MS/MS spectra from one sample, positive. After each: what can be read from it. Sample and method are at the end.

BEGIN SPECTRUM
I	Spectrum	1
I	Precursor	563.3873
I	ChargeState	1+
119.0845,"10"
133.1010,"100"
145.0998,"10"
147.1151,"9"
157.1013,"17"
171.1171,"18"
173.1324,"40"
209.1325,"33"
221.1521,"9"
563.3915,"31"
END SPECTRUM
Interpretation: Ion C40H51O2+, likely [M+H]+ of C40H50O2; structure open. Likely class: Prenol lipids. Estimated probability 0.90. Retention 19.2 min.
Assigned peaks: m/z 119.0845 C9H11+ | m/z 133.1010 C10H13+ | m/z 145.0998 C11H13+ | m/z 157.1013 C12H13+ | m/z 171.1171 C13H15+ | m/z 173.1324 C13H17+ | m/z 209.1325 C16H17+ | m/z 221.1521 C14H21O2+ | m/z 563.3915 C40H51O2+ precursor

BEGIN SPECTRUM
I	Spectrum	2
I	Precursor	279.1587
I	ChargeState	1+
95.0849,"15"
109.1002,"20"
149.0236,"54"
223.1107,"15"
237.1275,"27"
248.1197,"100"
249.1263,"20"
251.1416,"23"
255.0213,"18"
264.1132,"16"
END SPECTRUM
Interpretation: The ion is C16H23O4+. Retention 19.2 min.

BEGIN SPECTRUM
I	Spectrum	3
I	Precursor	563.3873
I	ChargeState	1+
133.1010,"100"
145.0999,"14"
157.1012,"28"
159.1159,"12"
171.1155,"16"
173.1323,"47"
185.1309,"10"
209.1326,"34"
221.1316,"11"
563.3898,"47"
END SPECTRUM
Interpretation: Ion C40H51O2+, likely [M+H]+ of C40H50O2; structure open. Estimated probability 0.89. Retention 19.2 min.
Assigned peaks: m/z 133.1010 C10H13+ | m/z 145.0999 C11H13+ | m/z 157.1012 C12H13+ | m/z 159.1159 C12H15+ | m/z 171.1155 C13H15+ | m/z 173.1323 C13H17+ | m/z 209.1326 C16H17+ | m/z 221.1316 C17H17+ | m/z 563.3898 C40H51O2+ precursor

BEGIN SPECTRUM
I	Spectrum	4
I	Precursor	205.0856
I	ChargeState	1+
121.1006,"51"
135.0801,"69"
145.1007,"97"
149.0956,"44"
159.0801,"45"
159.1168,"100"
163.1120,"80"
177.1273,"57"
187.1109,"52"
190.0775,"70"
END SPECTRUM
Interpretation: The ion is C12H13O3+. Estimated probability 0.99. Retention 19.3 min.
Assigned peaks: m/z 121.1006 C9H13+ (loss of C3O3) | m/z 135.0801 C9H11O+ (loss of C3H2O2) | m/z 149.0956 C10H13O+ (loss of C2O2) | m/z 159.0801 C11H11O+ (loss of CH2O2)

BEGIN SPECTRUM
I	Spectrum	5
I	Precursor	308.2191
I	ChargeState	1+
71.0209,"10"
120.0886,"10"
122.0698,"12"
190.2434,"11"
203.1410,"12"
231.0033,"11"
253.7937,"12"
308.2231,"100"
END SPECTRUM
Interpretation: The ion is C16H31NNaO3+. This ion alone may not settle the call. Retention 19.5 min.

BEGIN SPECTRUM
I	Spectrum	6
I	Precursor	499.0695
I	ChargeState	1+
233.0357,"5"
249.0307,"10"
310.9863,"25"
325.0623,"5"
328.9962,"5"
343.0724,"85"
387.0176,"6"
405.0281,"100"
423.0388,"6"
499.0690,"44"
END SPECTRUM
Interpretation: Candidate ion formulas, none certain: C14H20N4O14P+ (score 0.21, explains 98%). Retention 19.6 min.

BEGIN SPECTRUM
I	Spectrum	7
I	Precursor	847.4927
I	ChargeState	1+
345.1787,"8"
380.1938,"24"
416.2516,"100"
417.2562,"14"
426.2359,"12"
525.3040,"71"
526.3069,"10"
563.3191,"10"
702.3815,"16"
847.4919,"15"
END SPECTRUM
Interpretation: Ion C44H68N6NaO9+, likely [M+Na]+ of C44H68N6O9; structure open. Estimated probability 0.81. Retention 19.6 min.
Assigned peaks: m/z 345.1787 C18H22N6Na+ | m/z 380.1938 C20H27N3NaO3+ | m/z 416.2516 C21H35N3NaO4+ | m/z 426.2359 C22H33N3NaO4+ | m/z 702.3815 C37H53N5NaO7+ | m/z 847.4919 C44H68N6NaO9+ precursor

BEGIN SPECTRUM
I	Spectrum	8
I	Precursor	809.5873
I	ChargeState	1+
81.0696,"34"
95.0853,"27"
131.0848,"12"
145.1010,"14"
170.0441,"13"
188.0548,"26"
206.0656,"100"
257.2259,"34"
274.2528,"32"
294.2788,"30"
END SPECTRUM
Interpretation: Fragments with one fitting formula: 170.0441 C7H8NO4+, 145.1010 C11H13+, 131.0848 C10H11+, 95.0853 C7H11+, 81.0696 C6H9+. Retention 19.7 min.

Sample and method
Source given for the study: environmental samples
Acquired on: Q Exactive
Preparation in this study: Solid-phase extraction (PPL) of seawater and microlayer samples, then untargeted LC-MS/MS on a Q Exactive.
Extract: solid-phase extraction (PPL)
Material: dissolved organic matter
Setting: seaspray mesocosm
Study: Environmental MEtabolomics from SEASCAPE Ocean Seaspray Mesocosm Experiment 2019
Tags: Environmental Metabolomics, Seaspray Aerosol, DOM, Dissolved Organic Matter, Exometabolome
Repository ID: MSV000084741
